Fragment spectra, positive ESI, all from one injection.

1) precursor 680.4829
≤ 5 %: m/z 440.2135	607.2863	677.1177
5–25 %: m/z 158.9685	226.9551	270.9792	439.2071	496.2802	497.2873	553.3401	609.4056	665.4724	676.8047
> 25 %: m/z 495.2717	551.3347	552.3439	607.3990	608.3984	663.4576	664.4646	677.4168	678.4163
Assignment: Tentative composition C42H67NO4P+. A better scan would help confirm this. Some main peaks are unassigned, so the spectrum may be mixed. It comes off at 11.5 min.

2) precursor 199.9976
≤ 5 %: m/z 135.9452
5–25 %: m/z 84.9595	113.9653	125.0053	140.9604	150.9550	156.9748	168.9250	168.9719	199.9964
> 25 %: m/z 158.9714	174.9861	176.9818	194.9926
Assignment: Likely inorganic or metal-containing ion. Estimated probability 0.80. It comes off at 12.4 min.

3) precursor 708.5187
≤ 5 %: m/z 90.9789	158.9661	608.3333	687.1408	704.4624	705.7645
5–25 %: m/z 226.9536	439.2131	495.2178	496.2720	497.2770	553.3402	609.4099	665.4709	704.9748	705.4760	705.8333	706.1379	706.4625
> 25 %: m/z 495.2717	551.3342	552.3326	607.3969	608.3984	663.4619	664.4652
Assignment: Precursor loses C2H7N to 663.4619. Ranked ion formulas (unconfirmed): C51H66NO+ (49% of fragment height). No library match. It comes off at 11.5 min.

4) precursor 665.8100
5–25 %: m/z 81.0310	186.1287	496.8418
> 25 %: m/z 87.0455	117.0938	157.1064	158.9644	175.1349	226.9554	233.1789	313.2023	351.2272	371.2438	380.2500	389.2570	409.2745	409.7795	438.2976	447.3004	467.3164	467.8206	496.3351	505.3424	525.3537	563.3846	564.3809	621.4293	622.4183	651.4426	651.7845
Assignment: Likely inorganic or metal-containing ion. A better scan would help confirm this. Estimated probability 0.72. It comes off at 11.5 min.

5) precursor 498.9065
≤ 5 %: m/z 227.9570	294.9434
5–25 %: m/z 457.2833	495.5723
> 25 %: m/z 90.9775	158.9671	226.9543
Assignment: Likely salt cluster ion: C7H3O10F6Na6+. Estimated probability 0.96. It comes off at 11.4 min.

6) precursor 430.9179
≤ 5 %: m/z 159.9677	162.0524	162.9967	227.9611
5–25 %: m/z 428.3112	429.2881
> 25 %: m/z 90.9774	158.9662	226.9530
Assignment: Likely salt cluster ion: C6H6O12Na7+. Estimated probability 0.84. It comes off at 11.8 min.

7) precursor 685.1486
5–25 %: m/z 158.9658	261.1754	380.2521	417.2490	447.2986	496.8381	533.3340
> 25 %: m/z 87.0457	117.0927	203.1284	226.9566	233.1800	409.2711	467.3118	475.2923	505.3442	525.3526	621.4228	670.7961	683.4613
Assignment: Likely inorganic or metal-containing ion. A better scan would help confirm this. Estimated probability 0.72. It comes off at 11.7 min.

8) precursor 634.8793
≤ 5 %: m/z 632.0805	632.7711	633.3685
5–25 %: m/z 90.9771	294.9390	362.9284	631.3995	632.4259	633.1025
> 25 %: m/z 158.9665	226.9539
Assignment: Likely inorganic or metal-containing ion. Estimated probability 0.80. It comes off at 12.1 min.

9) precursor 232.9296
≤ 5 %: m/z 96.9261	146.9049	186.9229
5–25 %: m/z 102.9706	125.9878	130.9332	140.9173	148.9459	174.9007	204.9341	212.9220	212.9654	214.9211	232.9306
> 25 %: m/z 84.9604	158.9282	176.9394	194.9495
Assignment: Likely inorganic or metal-containing ion. Estimated probability 0.80. It comes off at 12.3 min.

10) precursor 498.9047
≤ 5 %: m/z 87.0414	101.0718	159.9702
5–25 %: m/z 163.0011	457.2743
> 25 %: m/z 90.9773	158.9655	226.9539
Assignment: Likely salt cluster ion: C7H3O10F6Na6+. Estimated probability 0.96. It comes off at 12.0 min.

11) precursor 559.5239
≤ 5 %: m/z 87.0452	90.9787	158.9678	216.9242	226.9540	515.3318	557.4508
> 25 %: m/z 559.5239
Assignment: Likely inorganic or metal-containing ion. Estimated probability 0.80. It comes off at 11.5 min.

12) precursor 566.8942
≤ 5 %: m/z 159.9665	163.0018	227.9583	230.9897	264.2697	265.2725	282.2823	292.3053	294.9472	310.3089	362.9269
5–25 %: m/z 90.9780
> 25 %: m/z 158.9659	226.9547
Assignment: Likely inorganic or metal-containing ion. Estimated probability 0.80. It comes off at 11.8 min.

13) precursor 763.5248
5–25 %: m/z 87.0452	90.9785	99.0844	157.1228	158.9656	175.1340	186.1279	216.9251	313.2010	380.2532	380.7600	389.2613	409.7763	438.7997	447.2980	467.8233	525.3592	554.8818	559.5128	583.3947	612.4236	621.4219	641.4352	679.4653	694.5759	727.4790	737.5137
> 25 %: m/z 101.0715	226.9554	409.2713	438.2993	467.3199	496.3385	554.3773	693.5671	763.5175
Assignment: Low-mass fragments fit 101.0715 C4H9N2O+, 87.0452 C4H7O2+. No formula scored well. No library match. It comes off at 11.6 min.

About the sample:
Organism or sample type: Mus musculus
Mass spectrometer: maXis
Preparation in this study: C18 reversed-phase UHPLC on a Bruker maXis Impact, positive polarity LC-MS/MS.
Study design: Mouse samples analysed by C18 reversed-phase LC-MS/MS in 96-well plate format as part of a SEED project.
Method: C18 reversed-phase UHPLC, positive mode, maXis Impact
Data set: SEED - select analysis files
Tags: SEED
Accession: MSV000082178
